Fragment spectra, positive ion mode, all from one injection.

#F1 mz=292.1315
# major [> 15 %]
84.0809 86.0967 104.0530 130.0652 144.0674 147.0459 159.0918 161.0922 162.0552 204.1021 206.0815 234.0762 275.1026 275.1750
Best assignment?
By mass alone: 161.0922 C6H13N2O3+, 159.0918 C10H11N2+, 130.0652 C9H8N+, 86.0967 C5H12N+, 84.0809 C5H10N+. It comes off at 0.7 min.

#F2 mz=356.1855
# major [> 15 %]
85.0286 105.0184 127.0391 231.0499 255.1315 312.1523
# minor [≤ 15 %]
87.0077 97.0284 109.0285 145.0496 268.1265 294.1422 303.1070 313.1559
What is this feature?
By mass alone: 105.0184 C3H5O4+, 87.0077 C3H3O3+, 85.0286 C4H5O2+. It comes off at 0.7 min.

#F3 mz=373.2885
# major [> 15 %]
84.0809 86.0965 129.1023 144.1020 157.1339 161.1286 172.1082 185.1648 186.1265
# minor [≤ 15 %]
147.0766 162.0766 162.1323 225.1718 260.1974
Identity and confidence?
By mass alone: 157.1339 C8H17N2O+, 147.0766 C5H11N2O3+, 86.0965 C5H12N+, 84.0809 C5H10N+. It comes off at 0.8 min.

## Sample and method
Organism: Zea mays
MS platform: Q-Exactive
Preparation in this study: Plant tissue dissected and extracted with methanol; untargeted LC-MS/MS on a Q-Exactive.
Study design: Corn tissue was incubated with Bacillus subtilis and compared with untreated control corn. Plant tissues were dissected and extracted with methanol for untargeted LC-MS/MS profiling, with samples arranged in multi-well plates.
Treatment: untreated control
Extract: methanol
Material: corn plant tissue
Title: Corn-Bacillus Interaction V
Tags: Metabolomics, LC-MS/MS, Corn, Plant Microbe interaction
Repository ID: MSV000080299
